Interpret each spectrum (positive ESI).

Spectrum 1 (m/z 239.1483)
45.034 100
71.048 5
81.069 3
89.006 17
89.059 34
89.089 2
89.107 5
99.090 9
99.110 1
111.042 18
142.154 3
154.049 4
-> [M+H]+ of C10H22O6, probably pentaethylene glycol, OCCOCCOCCOCCOCCO. This scan alone may not settle the call. (p = 0.75). Eluted at 77.5 min.
Candidates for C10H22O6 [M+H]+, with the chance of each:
  pentaethylene glycol, OCCOCCOCCOCCOCCO 0.75
  not listed 0.25
Peak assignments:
  89.059: C4H9O2+ (*CCOCCO)
  45.034: C2H5O+ (C8H18O5 lost)

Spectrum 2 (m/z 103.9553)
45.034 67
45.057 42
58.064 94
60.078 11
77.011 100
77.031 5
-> No formula scored well. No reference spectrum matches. Eluted at 77.8 min.

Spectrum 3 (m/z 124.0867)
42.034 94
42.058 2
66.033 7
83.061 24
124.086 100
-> Ion C6H10N3+, likely [M+H]+ of C6H9N3; structure open. (p = 0.86). Eluted at 77.9 min.
Candidates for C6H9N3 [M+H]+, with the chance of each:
  2,4,6-trimethyl-1,3,5-triazine, Cc1nc(C)nc(C)n1 0.16
  not listed 0.84
Peak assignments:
  124.086: precursor
  83.061: C4H7N2+ (C2H3N lost)
  66.033: C4H4N+ (C2H6N2 lost)
  42.034: C2H4N+ (C4H6N2 lost)

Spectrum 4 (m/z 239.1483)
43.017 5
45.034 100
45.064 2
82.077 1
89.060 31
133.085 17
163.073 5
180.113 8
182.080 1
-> Likely pentaethylene glycol, OCCOCCOCCOCCOCCO or a close isomer (C10H22O6, [M+H]+). Class: Organooxygen compounds. (p = 0.79). Eluted at 78.2 min.
Candidates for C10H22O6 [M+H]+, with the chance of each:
  pentaethylene glycol, OCCOCCOCCOCCOCCO 0.33
  not listed 0.67
Peak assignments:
  133.085: C6H13O3+ (C4H10O3 lost)
  89.060: C4H9O2+ (C6H14O4 lost)
  45.034: C2H5O+ (C8H18O5 lost)
  43.017: C2H3O+ (C8H20O5 lost)

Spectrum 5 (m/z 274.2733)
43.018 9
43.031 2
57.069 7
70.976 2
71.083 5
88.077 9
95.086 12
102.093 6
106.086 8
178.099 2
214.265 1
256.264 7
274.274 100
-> Tentatively Lauryldiethanolamine, CCCCCCCCCCCCN(CCO)CCO or a related isomer (C16H35NO2, [M+H]+). Class: Organonitrogen compounds. (p = 0.60). Eluted at 78.3 min.
Candidates, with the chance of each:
  Lauryldiethanolamine, CCCCCCCCCCCCN(CCO)CCO as [M+H]+ 0.39
  Palmitic acid, CCCCCCCCCCCCCCCC(=O)O as [M+NH4]+ 0.05
  not listed 0.56
Peak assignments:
  274.274: precursor
  256.264: C16H34NO+ (H2O lost)
  106.086: C4H12NO2+ (C12H24 lost)
  95.086: C7H11+ (C9H25NO2 lost)
  57.069: C4H9+
  43.018: C2H3O+

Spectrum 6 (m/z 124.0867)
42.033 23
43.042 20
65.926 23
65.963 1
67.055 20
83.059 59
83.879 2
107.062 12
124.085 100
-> Composition C6H10N3+; not identified further. This scan alone may not settle the call. Eluted at 78.4 min.

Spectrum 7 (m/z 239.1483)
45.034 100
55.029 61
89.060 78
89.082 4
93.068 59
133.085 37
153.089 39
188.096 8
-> Composition C10H23O6+; not identified further. This scan alone may not settle the call. Eluted at 79.0 min.

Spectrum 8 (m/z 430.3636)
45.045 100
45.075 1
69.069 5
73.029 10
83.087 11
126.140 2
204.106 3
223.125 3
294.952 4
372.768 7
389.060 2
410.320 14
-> By mass alone: 73.029 C3H5O2+, 69.069 C5H9+. Candidate ion formulas, none certain: C23H48N3O4+, score 0.22. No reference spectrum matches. Eluted at 79.3 min.

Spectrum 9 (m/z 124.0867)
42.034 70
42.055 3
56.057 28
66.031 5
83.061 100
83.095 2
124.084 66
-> Candidate ion formulas, none certain: C6H10N3+, score 0.58. Assuming C6H10N3+: peaks explained: 83.061 C4H7N2+, 42.034 C2H4N+. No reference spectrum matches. Eluted at 79.5 min.

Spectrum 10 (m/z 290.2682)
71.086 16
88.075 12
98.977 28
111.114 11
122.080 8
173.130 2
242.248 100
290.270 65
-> Ion C16H36NO3+, likely [M+H]+ of C16H35NO3; structure open. Class: Organonitrogen compounds. (p = 0.75). Eluted at 79.8 min.
Candidates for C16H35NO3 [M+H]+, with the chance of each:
  N,N-bis(2-hydroxyethyl)dodecan-1-amine oxide, CCCCCCCCCCCC[N+]([O-])(CCO)CCO 0.46
  not listed 0.54
Peak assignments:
  290.270: precursor
  242.248: C15H32NO+ (CH4O2 lost)
  88.075: C4H10NO+
  71.086: C5H11+

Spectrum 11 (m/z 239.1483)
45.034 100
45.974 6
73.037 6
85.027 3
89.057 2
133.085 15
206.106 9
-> [M+H]+ of C10H22O6, probably pentaethylene glycol, OCCOCCOCCOCCOCCO. This scan alone may not settle the call. (p = 0.72). Eluted at 80.7 min.
Candidates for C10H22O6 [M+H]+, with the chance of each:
  pentaethylene glycol, OCCOCCOCCOCCOCCO 0.72
  not listed 0.28
Peak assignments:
  45.034: C2H5O+ (C8H18O5 lost)

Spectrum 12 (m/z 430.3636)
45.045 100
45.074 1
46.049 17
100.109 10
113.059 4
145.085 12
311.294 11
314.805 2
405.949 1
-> Candidate ion formulas, none certain: C23H48N3O4+, score 0.41. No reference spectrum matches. Eluted at 82.0 min.

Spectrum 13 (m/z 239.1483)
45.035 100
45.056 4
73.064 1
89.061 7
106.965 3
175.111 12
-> Best ion formula, uncertain: C10H23O6+. This scan alone may not settle the call. Eluted at 82.4 min.

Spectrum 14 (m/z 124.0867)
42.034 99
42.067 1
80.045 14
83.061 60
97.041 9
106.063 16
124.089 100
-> Candidate ion formulas, none certain: C6H10N3+, score 0.51. Assuming C6H10N3+: fragments: 83.061 C4H7N2+, 42.034 C2H4N+. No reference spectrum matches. Eluted at 82.8 min.

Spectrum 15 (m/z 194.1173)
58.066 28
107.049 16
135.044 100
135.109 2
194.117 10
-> Tentatively (4-carboxyphenyl)methyl-trimethylazanium, C[N+](C)(C)Cc1ccc(C(=O)O)cc1 (C11H16NO2, [M]+). (p = 0.58). Eluted at 82.8 min.
Candidates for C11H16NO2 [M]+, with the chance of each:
  (4-carboxyphenyl)methyl-trimethylazanium, C[N+](C)(C)Cc1ccc(C(=O)O)cc1 0.58
  (3-carboxyphenyl)methyl-trimethylazanium, C[N+](C)(C)Cc1cccc(C(=O)O)c1 0.06
  not listed 0.36
Peak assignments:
  194.117: precursor
  135.044: C8H7O2+ (C3H9N lost)
  107.049: C7H7O+ (C4H9NO lost)
  58.066: C3H8N+ (C8H8O2 lost)

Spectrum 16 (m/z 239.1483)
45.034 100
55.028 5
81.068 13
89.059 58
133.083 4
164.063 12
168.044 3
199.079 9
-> Likely pentaethylene glycol, OCCOCCOCCOCCOCCO or a close isomer (C10H22O6, [M+H]+). Class: Organooxygen compounds. (p = 0.78). Eluted at 83.2 min.
Candidates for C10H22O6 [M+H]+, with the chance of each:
  pentaethylene glycol, OCCOCCOCCOCCOCCO 0.32
  not listed 0.68
Peak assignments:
  89.059: C4H9O2+ (C6H14O4 lost)
  45.034: C2H5O+ (C8H18O5 lost)

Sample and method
Species: Homo sapiens
Acquired on: 6545 Q-TOF LC/MS
Dose: 12 uL injection
Project: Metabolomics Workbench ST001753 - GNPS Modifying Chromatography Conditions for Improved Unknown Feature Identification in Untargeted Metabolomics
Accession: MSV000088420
